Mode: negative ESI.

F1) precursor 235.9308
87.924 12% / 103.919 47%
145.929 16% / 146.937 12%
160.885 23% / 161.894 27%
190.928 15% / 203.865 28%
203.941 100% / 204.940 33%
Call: Reads as inorganic or metal-containing ion. Estimated probability 0.80. The spectrum may be mixed. Retention time: 34.9 min. CE 21.5.

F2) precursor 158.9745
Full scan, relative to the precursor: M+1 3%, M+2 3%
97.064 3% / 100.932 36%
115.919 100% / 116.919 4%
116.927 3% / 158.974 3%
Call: Reads as inorganic or metal-containing ion. Estimated probability 0.80. Retention time: 34.9 min. CE 21.5.

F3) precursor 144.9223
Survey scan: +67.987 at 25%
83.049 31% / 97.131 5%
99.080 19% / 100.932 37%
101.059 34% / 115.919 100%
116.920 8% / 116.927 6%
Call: Reads as inorganic or metal-containing ion. Estimated probability 0.80. Retention time: 35.0 min. CE 21.5.

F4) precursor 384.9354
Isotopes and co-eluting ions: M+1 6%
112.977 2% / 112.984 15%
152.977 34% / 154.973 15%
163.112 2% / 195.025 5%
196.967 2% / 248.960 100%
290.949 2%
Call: Reads as inorganic or metal-containing ion. Estimated probability 0.80. Retention time: 35.0 min. CE 21.5.

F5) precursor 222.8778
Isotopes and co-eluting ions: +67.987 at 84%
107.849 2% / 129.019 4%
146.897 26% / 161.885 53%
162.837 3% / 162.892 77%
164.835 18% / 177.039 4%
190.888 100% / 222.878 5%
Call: Reads as inorganic or metal-containing ion. Estimated probability 0.80. Retention time: 35.0 min. CE 21.5.

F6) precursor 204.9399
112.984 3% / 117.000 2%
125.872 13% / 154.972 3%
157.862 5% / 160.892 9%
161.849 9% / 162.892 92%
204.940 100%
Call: Reads as inorganic or metal-containing ion. Estimated probability 0.80. Retention time: 35.0 min. CE 21.5.

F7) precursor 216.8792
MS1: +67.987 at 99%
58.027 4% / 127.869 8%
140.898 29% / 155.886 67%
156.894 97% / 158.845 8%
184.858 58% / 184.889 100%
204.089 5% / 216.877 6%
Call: Reads as inorganic or metal-containing ion. Estimated probability 0.80. Retention time: 35.0 min. CE 21.5.

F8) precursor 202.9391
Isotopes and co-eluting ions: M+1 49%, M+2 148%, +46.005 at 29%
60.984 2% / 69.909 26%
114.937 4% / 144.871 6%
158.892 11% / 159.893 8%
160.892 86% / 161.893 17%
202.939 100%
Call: Reads as inorganic or metal-containing ion. Estimated probability 0.80. Retention time: 35.0 min. CE 21.5.

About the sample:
Source: Solanum lycopersicum
Instrument: Thermo Q Exactive Plus Orbitrap
Sample: extract: isopropanol/chloroform/methanol lipid extraction; strain: Moneymaker; material: roots; method: C30 reversed phase, negative mode; treatment: control (no waterlogging); chromatography: Reversed phase; Thermo Accucore C30 (150 x 2.1mm,2.6um)
Dataset: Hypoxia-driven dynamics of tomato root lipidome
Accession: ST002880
